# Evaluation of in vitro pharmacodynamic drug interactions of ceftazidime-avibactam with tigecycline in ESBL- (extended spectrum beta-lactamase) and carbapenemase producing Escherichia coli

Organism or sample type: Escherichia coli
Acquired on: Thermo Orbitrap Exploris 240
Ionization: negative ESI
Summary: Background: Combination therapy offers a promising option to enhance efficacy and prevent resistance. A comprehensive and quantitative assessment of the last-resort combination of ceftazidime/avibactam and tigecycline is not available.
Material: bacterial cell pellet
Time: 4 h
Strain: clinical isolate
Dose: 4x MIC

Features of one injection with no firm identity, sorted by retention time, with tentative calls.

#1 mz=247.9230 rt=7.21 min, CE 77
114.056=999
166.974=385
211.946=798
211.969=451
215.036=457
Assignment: Likely inorganic or metal-containing ion. A better scan would help confirm this. Estimated probability 0.78.

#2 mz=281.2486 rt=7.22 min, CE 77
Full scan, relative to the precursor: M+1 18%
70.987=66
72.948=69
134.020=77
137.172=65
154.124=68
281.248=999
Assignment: Composition C18H33O2-; not identified further.

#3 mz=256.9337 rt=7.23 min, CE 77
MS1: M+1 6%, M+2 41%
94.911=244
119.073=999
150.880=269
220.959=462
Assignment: Likely inorganic or metal-containing ion. Estimated probability 0.65.

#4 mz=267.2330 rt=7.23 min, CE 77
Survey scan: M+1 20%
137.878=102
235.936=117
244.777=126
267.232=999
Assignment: Best ion formula, uncertain: C17H31O2-.

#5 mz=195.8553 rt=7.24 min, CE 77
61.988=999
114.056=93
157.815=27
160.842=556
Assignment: Likely inorganic or metal-containing ion. Estimated probability 0.80.

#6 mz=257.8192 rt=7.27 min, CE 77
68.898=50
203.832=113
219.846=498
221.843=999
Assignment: Likely inorganic or metal-containing ion. Estimated probability 0.80.

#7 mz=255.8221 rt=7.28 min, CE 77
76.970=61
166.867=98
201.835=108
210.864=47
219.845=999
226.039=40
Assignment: Likely inorganic or metal-containing ion. Estimated probability 0.65.

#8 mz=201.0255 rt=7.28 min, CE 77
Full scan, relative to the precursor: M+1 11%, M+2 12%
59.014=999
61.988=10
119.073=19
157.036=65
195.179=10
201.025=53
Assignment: Tentative formulas, best first: C5H13O4S2- (score 0.16, explains 63%).

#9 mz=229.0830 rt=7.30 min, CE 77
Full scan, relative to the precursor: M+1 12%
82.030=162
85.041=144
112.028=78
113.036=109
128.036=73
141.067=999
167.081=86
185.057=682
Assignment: Likely CC(O)C(NC(=O)C1CCC(=O)N1)C(=O)O or a close isomer (C9H14N2O5, [M-H]-). Likely class: Carboxylic acids and derivatives. Estimated probability 0.73.
Peak formulas, by exact mass: 185.057 = C7H9N2O4- loss of C2H4O | 141.067 = C6H9N2O2- loss of C3H4O3 | 128.036 = C5H6NO3- loss of C4H7NO2 | 113.036 = C4H5N2O2- loss of C5H8O3 | 85.041 = C3H5N2O- loss of C6H8O4 | 82.030 = C4H4NO- loss of C5H9NO4
Structure candidates for C9H14N2O5 [M-H]-, most likely first: CC(O)C(NC(=O)C1CCC(=O)N1)C(=O)O: 0.73 | none of these: 0.27

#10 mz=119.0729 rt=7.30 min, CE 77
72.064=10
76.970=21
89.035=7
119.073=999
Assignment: Likely inorganic or metal-containing ion. A better scan would help confirm this. Estimated probability 0.78.

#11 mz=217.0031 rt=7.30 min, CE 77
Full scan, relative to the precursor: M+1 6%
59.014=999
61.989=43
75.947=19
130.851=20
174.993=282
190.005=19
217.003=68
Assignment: Precursor loses C2H2O to 174.993. Tentative formulas, best first: C4H11O6P2- (score 0.20, explains 71%); C5H5N4O4S- (score 0.11, explains 81%).

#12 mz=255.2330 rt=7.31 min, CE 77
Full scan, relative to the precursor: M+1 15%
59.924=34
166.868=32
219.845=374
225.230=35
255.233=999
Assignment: Composition C16H31O2-; not identified further.

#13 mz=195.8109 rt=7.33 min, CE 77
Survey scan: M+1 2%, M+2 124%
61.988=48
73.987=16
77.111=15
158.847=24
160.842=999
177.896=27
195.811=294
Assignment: Likely inorganic or metal-containing ion. A better scan would help confirm this. Estimated probability 0.77.

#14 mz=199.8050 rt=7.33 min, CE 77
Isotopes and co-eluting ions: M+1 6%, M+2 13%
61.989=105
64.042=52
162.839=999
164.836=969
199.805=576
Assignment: Likely inorganic or metal-containing ion. A better scan would help confirm this. Estimated probability 0.78.

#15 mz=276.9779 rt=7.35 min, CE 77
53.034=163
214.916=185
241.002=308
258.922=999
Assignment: Likely inorganic or metal-containing ion. A better scan would help confirm this. Estimated probability 0.78.

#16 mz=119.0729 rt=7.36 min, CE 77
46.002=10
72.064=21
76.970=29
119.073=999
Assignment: Likely inorganic or metal-containing ion. A better scan would help confirm this. Estimated probability 0.78.

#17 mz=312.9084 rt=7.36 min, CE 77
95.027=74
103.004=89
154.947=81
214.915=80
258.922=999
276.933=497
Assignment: Probably not a sample metabolite as such: silver adduct ion, AgC8H4N3O2S-. Estimated probability 0.55.

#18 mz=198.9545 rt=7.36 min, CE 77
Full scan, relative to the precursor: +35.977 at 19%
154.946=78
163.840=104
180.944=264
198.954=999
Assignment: Likely inorganic or metal-containing ion. Estimated probability 0.80.

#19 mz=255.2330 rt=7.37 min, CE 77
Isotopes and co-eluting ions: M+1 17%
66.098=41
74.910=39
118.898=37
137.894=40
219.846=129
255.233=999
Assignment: Composition C16H31O2-; not identified further.

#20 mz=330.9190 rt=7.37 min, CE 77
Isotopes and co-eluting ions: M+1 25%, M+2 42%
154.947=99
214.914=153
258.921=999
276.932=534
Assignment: Likely inorganic or metal-containing ion. Estimated probability 0.80.

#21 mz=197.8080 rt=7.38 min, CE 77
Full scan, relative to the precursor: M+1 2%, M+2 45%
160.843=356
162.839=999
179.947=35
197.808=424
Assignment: Likely inorganic or metal-containing ion. A better scan would help confirm this. Estimated probability 0.78.

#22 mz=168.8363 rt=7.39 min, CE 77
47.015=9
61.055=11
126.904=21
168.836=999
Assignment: Likely inorganic or metal-containing ion. A better scan would help confirm this. Estimated probability 0.78.

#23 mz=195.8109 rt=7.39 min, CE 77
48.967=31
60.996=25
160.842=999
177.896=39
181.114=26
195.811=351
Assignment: Likely inorganic or metal-containing ion. Estimated probability 0.65.

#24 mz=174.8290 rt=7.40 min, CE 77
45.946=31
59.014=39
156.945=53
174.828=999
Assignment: Likely inorganic or metal-containing ion. A better scan would help confirm this. Estimated probability 0.78.

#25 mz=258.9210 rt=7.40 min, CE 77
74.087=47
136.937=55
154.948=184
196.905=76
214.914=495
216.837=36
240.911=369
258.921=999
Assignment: Likely inorganic or metal-containing ion. Estimated probability 0.80.

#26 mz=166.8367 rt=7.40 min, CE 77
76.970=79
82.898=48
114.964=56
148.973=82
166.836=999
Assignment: Likely inorganic or metal-containing ion. Estimated probability 0.65.

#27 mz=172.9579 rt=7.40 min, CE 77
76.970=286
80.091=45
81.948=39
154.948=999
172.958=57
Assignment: Likely inorganic or metal-containing ion. A better scan would help confirm this. Estimated probability 0.78. The spectrum may be mixed.

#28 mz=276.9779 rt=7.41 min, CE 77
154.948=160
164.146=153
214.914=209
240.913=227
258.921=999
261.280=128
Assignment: Likely inorganic or metal-containing ion. Estimated probability 0.80.

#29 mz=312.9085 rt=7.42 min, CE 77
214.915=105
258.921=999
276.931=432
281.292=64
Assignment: Probably not a sample metabolite as such: silver adduct ion, AgC8H4N3O2S-. Estimated probability 0.55.
